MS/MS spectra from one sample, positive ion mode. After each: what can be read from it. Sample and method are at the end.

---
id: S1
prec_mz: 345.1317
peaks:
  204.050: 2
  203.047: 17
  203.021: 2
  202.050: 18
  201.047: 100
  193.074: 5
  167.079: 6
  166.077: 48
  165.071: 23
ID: [M+H]+ of C19H21ClN2O2, probably De(carboxymethoxy) cetirizine acetic acid, O=C(O)CN1CCN(C(c2ccccc2)c2ccc(Cl)cc2)CC1. Likely class: Benzene and substituted derivatives. tR 240 s.
Candidates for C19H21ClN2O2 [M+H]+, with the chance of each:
  De(carboxymethoxy) cetirizine acetic acid, O=C(O)CN1CCN(C(c2ccccc2)c2ccc(Cl)cc2)CC1, p=78%
  something else, p=22%
Fragment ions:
  165.071 = C13H9+
  166.077 = C13H10+•
  193.074 = C7H14ClN2O2+
  201.047 = C13H10Cl+ from *C(c1ccccc1)c1ccc(Cl)cc1

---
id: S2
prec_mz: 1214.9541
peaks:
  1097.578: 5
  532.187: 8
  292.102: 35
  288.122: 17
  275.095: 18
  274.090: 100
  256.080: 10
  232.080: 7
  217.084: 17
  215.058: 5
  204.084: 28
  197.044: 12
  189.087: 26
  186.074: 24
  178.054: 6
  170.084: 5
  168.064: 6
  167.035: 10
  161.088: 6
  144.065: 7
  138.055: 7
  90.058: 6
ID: By mass alone: 144.065 C6H10NO3+, 138.055 C7H8NO2+. No confident formula. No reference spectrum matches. tR 240 s.

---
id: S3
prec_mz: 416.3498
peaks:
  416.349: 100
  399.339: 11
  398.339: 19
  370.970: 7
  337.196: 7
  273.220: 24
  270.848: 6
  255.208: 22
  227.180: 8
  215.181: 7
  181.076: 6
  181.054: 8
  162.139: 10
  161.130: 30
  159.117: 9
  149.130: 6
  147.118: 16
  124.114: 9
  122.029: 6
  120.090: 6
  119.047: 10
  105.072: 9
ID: The ion is C27H46NO2+. tR 244 s.

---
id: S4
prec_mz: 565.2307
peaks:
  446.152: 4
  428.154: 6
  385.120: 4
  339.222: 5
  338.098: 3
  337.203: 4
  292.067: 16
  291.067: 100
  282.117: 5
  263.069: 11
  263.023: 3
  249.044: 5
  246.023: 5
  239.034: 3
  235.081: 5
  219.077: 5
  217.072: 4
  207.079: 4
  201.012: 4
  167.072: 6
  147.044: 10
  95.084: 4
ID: [M+H]+ of C34H32N2O6; a weak lead is O=C(C=Cc1ccc2c(c1)C(C(=O)NCCc1ccc(O)cc1)C(c1ccc(O)cc1)O2)NCCc1ccc(O)cc1 or something close to it. tR 251 s.
Candidates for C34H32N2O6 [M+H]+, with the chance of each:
  O=C(C=Cc1ccc2c(c1)C(C(=O)NCCc1ccc(O)cc1)C(c1ccc(O)cc1)O2)NCCc1ccc(O)cc1, p=40%
  something else, p=60%
Fragment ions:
  147.044 = C9H7O2+
  219.077 = C11H11N2O3+
  263.069 = C17H11O3+
  292.067 = C13H12N2O6+•
  385.120 = C28H17O2+
  446.152 = C33H20NO+

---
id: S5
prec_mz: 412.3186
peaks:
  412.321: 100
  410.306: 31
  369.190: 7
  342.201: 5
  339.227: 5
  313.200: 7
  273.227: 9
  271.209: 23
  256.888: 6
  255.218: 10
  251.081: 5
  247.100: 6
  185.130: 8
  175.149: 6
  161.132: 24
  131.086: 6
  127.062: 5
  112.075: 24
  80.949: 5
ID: Tentative composition C27H42NO2+. tR 259 s.

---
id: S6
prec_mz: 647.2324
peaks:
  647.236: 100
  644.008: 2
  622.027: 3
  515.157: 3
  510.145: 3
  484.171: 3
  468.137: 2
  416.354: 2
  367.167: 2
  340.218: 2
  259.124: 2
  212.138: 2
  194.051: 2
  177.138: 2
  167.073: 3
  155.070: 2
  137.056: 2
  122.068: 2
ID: Tentative composition C36H36N2NaO8+. Another ion of the same compound would help confirm this. tR 262 s.
Fragment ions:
  137.056 = C6H10NaO2+
  155.070 = C8H11O3+
  167.073 = C12H9N+•
  177.138 = C11H17N2+
  259.124 = C18H15N2+
  515.157 = C30H24N2NaO5+
  647.236 = precursor

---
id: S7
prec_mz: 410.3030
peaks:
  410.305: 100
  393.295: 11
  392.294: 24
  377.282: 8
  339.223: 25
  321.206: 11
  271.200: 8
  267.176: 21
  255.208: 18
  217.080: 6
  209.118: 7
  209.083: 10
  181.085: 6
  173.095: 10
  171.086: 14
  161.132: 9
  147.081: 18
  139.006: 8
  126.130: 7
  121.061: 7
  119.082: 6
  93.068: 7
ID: Tentative composition C27H40NO2+. tR 264 s.

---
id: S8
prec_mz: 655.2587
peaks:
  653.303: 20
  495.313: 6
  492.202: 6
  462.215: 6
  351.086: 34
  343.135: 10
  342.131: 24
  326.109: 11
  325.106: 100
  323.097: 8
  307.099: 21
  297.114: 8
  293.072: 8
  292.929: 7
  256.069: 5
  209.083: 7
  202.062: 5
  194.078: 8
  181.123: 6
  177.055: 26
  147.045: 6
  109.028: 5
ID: C37H39N2O9+; most likely C37H38N2O9 as [M+H]+. No structure assigned. tR 265 s.
Fragment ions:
  109.028 = C6H5O2+
  307.099 = C22H13NO+•
  325.106 = C19H17O5+
  351.086 = C20H15O6+
  492.202 = C28H30NO7+

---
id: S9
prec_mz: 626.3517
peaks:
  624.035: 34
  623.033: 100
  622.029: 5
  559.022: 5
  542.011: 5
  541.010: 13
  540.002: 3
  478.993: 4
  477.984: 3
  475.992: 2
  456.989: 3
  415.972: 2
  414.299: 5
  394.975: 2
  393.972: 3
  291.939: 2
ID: The ion is C32H52NO11+. Much of the strong signal is not assigned to this ion. tR 271 s.

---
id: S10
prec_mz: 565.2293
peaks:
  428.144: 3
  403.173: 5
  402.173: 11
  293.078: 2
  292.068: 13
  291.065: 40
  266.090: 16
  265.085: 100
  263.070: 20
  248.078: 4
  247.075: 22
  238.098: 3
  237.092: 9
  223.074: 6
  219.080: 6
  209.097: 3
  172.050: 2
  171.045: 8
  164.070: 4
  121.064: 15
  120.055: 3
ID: [M+H]+ of C34H32N2O6; a weak lead is O=C(C=Cc1ccc2c(c1)C(C(=O)NCCc1ccc(O)cc1)C(c1ccc(O)cc1)O2)NCCc1ccc(O)cc1 or something close to it. tR 275 s.
Candidates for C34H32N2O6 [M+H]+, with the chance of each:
  O=C(C=Cc1ccc2c(c1)C(C(=O)NCCc1ccc(O)cc1)C(c1ccc(O)cc1)O2)NCCc1ccc(O)cc1, p=49%
  something else, p=51%
Fragment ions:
  121.064 = C8H9O+
  164.070 = C9H10NO2+
  219.080 = C16H11O+
  223.074 = C15H11O2+
  247.075 = C17H11O2+
  263.070 = C17H11O3+
  265.085 = C17H13O3+
  291.065 = C18H11O4+
  402.173 = C28H22N2O+•

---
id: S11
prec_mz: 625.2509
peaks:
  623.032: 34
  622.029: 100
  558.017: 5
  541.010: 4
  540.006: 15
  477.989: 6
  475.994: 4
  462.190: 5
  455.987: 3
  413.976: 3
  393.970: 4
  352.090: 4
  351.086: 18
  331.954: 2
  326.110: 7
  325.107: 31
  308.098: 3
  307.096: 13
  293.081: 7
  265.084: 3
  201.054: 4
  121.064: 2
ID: The ion is C36H37N2O8+. Much of the strong signal is not assigned to this ion. tR 279 s.

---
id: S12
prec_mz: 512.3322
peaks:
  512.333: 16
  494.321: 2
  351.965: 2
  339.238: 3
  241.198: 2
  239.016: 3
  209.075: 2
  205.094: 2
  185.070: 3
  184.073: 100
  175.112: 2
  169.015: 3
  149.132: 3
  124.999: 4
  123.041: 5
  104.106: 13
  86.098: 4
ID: A weak lead: LPC 16:0;O, C24H50NO8P, [M+H]+. tR 285 s.
Fragment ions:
  104.106 = C5H14NO+
  184.073 = C5H15NO4P+
  512.333 = precursor

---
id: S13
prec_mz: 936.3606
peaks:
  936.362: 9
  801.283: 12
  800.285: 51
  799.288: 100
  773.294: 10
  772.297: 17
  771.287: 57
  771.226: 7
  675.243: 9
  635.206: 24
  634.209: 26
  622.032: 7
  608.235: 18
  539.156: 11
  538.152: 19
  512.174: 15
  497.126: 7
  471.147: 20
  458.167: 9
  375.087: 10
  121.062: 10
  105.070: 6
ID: [M+H]+ of C54H53N3O12; a weak lead is COc1cc(C=C(Oc2cc3c(cc2OC)C=C(C(=O)NCCc2ccc(O)cc2)C(C(=O)NCCc2ccc(O)cc2)C3c2ccc(O)c(OC)c2)C(=O)NCCc2ccc(O)cc2)ccc1O or something close to it. tR 286 s.
Candidates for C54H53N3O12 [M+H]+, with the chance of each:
  COc1cc(C=C(Oc2cc3c(cc2OC)C=C(C(=O)NCCc2ccc(O)cc2)C(C(=O)NCCc2ccc(O)cc2)C3c2ccc(O)c(OC)c2)C(=O)NCCc2ccc(O)cc2)ccc1O, p=26%
  COc1cc(C2Oc3c(OC)cc(C=C(Oc4ccc(C=CC(=O)NCCc5ccc(O)cc5)cc4OC)C(=O)NCCc4ccc(O)cc4)cc3C2C(=O)NCCc2ccc(O)cc2)ccc1O, p=8%
  something else, p=66%
Fragment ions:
  105.070 = C8H9+
  375.087 = C22H15O6+
  635.206 = C41H31O7+
  800.285 = C50H42NO9+
  936.362 = precursor

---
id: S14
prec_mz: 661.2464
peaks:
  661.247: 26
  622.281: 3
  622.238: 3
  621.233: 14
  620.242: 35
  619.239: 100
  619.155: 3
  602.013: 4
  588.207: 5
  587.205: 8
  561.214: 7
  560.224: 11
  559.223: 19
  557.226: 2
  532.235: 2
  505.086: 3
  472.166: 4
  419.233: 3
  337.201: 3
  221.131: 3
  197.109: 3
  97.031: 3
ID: Losses from the precursor: C2H2O to 619.239. No confident formula. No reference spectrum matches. tR 300 s.

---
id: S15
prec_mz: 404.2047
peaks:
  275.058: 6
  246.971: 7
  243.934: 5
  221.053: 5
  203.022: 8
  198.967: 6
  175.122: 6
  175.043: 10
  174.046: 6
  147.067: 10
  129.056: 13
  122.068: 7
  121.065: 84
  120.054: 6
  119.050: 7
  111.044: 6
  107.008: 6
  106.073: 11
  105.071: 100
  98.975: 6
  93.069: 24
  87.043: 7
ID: C22H30NO6+; most likely C22H26O6 as [M+NH4]+. No structure assigned. A better scan would help confirm this. tR 321 s.
Candidates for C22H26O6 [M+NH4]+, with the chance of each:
  Cc1ccc(C2OC3COC(c4ccc(C)cc4)OC3C(C(O)CO)O2)cc1, p=41%
  Cc1ccc(C2OCC(C(O)C(O)C3COC(c4ccc(C)cc4)O3)O2)cc1, p=7%
  Cc1ccccc1C1OC2COC(c3ccccc3C)OC2C(C(O)CO)O1, p=5%
  Cc1ccc(C2OCC(C3OC(c4ccc(C)cc4)OC3C(O)CO)O2)cc1, p=4%
  something else, p=43%
Fragment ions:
  87.043 = C4H7O2+
  93.069 = C7H9+
  111.044 = C6H7O2+
  121.065 = C8H9O+

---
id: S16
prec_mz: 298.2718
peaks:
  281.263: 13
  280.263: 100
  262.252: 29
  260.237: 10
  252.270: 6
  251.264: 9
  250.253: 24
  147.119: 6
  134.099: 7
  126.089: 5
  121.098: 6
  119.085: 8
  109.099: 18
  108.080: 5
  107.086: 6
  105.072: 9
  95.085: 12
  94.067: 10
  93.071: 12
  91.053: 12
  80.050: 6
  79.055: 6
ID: A weak lead: SPB 18:2;O2, C18H35NO2, [M+H]+. tR 343 s.
Fragment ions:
  80.050 = C5H6N+
  91.053 = C7H7+
  95.085 = C7H11+
  107.086 = C8H11+
  108.080 = C7H10N+
  119.085 = C9H11+
  250.253 = C17H32N+ loss of CH4O2
  262.252 = C18H32N+ loss of 2 H2O
  280.263 = C18H34NO+ loss of H2O

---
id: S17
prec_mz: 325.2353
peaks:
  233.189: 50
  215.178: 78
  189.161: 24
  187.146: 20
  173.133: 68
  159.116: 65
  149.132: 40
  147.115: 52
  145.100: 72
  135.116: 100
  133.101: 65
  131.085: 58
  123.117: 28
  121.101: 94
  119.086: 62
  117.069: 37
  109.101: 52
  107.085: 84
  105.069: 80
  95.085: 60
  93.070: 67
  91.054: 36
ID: Probably MG 16:3, C19H32O4, as [M+H]+. tR 346 s.
Fragment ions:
  91.054 = C7H7+
  93.070 = C7H9+
  95.085 = C7H11+
  105.069 = C8H9+
  107.085 = C8H11+
  109.101 = C8H13+
  117.069 = C9H9+
  119.086 = C9H11+
  121.101 = C9H13+
  123.117 = C9H15+
  131.085 = C10H11+
  133.101 = C10H13+
  135.116 = C10H15+
  149.132 = C11H17+
  159.116 = C12H15+
  173.133 = C13H17+
  215.178 = C16H23+
  233.189 = C16H25O+ loss of C3H8O3

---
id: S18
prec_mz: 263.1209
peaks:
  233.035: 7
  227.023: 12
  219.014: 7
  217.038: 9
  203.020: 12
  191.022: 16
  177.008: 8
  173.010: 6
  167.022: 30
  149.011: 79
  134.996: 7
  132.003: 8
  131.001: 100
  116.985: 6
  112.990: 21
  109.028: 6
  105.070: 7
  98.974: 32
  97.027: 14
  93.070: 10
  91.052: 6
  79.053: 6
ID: By mass alone: 105.070 C8H9+, 93.070 C7H9+. No confident formula. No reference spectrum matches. tR 346 s.

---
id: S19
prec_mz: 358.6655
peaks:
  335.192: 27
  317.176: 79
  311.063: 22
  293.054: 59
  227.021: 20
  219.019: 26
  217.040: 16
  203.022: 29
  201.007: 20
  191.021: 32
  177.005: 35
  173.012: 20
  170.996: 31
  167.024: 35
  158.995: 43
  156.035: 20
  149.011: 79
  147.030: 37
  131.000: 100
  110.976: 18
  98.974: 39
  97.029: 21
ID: By mass alone: 97.029 C5H5O2+. No confident formula. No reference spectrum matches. tR 353 s.

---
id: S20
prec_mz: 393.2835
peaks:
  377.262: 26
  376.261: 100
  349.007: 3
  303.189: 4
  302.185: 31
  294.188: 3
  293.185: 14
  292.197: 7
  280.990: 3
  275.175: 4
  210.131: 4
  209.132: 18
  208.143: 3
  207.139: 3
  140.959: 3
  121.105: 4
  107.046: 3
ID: Tentative composition C21H37N4O3+. Another ion of the same compound would help confirm this. tR 357 s.

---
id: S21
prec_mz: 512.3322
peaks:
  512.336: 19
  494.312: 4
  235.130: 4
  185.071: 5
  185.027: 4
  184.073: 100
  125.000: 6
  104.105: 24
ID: A weak lead: LPC 16:0;O, C24H50NO8P, [M+H]+. tR 375 s.
Fragment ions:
  125.000 = C2H6O4P+
  184.073 = C5H15NO4P+
  512.336 = precursor

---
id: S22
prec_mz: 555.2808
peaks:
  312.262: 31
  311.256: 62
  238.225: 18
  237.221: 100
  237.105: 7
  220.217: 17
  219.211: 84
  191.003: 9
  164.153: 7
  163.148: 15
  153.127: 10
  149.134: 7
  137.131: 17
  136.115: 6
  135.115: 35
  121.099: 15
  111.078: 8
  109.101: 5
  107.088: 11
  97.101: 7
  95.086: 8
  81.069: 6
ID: A weak lead: SQMG 16:1, C25H46O11S, [M+H]+. tR 387 s.
Fragment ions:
  81.069 = C6H9+
  95.086 = C7H11+
  97.101 = C7H13+
  109.101 = C8H13+
  137.131 = C10H17+
  153.127 = C10H17O+
  163.148 = C12H19+
  191.003 = C2H7O10+
  219.211 = C16H27+
  237.221 = C16H29O+
  311.256 = C19H35O3+

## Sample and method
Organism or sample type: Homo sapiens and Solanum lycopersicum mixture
Mass spectrometer: maXis
Sample: serum percent: 25; extract: 70/30 methanol/water, SPE Oasis HLB; material: mixture of human serum (NIST SRM 1950), human fecal extracts and tomato seedling extract
Study: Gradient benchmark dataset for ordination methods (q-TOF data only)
